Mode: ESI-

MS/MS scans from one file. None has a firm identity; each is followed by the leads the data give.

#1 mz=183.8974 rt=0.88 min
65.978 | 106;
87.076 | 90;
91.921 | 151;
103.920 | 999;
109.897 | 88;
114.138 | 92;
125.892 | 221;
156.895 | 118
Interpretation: Likely inorganic or metal-containing ion.

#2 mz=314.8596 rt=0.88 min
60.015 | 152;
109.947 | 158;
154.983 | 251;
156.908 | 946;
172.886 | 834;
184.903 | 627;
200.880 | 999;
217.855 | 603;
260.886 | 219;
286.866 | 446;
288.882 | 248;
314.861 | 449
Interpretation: Likely inorganic or metal-containing ion.

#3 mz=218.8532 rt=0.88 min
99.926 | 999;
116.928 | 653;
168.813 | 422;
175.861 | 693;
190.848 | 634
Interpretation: Likely inorganic or metal-containing ion.

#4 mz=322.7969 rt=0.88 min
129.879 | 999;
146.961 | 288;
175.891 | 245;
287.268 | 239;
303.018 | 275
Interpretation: Likely inorganic or metal-containing ion.

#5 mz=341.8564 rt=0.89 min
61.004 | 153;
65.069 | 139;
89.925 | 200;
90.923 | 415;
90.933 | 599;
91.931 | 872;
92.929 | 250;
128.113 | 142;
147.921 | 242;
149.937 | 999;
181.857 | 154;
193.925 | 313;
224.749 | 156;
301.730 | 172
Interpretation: Likely inorganic or metal-containing ion.

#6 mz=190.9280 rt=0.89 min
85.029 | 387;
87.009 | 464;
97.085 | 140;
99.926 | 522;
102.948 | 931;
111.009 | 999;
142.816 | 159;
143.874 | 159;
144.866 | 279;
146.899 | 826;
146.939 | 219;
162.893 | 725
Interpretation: Likely inorganic or metal-containing ion.

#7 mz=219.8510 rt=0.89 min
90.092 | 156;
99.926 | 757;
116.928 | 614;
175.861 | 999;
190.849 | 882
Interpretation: Likely inorganic or metal-containing ion.

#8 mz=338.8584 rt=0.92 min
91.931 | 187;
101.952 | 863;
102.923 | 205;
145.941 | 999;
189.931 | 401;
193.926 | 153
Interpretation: Likely inorganic or metal-containing ion.

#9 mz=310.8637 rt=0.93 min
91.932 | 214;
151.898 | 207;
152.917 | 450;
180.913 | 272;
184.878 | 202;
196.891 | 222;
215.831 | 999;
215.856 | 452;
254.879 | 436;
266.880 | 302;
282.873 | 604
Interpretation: Likely inorganic or metal-containing ion.

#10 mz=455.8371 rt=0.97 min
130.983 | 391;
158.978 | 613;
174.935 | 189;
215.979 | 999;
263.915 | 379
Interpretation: Likely inorganic or metal-containing ion.

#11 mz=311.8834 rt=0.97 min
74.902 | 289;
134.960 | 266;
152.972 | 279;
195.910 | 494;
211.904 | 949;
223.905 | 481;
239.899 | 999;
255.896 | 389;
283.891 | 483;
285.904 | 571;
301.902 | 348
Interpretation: Likely inorganic or metal-containing ion.

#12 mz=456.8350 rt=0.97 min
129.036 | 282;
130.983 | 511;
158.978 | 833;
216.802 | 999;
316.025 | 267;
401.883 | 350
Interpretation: Likely inorganic or metal-containing ion.

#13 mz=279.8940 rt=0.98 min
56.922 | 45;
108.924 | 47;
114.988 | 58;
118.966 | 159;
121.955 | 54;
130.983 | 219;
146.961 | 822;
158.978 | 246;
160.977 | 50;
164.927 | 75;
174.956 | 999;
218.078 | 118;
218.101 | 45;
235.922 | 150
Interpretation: Likely inorganic or metal-containing ion.

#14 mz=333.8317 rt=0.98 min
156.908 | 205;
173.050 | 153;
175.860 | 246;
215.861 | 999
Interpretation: Likely inorganic or metal-containing ion.

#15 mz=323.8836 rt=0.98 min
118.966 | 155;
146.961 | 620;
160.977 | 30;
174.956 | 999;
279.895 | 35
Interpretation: Likely inorganic or metal-containing ion.

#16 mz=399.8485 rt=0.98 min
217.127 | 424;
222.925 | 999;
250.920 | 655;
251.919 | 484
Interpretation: Likely inorganic or metal-containing ion.

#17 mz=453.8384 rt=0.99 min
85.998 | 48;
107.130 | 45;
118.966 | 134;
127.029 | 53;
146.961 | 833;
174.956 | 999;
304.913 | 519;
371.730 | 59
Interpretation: Likely inorganic or metal-containing ion.

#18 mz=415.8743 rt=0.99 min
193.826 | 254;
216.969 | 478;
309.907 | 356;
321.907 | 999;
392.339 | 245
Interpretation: Likely inorganic or metal-containing ion.

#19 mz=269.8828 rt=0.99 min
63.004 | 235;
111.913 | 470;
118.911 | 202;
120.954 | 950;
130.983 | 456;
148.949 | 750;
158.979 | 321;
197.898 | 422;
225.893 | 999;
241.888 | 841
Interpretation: Likely inorganic or metal-containing ion.

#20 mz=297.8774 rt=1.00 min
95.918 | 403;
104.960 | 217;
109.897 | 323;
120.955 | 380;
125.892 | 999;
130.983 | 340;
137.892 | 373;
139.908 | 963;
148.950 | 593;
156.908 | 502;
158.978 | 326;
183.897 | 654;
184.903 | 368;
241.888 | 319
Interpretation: Likely inorganic or metal-containing ion.

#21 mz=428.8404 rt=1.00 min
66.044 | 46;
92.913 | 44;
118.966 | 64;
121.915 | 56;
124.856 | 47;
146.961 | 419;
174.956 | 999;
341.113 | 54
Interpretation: Likely inorganic or metal-containing ion.

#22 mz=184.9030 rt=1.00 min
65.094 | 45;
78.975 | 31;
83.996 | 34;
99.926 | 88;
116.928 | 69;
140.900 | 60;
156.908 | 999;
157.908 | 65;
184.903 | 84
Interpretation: Likely inorganic or metal-containing ion.

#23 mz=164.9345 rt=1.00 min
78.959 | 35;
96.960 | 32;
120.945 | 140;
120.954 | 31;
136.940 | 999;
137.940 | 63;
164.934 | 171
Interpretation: Likely inorganic or metal-containing ion.

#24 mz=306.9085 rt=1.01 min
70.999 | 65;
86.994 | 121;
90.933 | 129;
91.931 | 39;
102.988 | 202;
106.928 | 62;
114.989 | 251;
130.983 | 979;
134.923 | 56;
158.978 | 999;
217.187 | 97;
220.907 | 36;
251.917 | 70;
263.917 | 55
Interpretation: Likely inorganic or metal-containing ion.

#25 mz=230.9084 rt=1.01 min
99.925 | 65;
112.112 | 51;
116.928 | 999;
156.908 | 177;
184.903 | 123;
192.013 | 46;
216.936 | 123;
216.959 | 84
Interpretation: Likely inorganic or metal-containing ion.

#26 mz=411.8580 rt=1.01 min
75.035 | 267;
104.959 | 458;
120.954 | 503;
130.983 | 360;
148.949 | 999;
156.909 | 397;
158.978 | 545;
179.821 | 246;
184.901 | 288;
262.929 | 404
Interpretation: Likely inorganic or metal-containing ion.

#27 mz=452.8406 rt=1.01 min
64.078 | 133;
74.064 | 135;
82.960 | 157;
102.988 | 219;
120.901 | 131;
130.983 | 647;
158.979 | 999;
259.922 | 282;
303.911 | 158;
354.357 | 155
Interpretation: Likely inorganic or metal-containing ion.

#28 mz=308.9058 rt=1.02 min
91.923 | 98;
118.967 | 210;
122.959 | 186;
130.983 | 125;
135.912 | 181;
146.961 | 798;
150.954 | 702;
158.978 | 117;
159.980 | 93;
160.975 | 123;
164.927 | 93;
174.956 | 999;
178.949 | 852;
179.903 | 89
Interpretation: Likely inorganic or metal-containing ion.

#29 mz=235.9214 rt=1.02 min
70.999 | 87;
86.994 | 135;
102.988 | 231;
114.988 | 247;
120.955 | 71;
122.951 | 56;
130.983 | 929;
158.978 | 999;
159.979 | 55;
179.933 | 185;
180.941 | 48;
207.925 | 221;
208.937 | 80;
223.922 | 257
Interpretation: Likely inorganic or metal-containing ion.
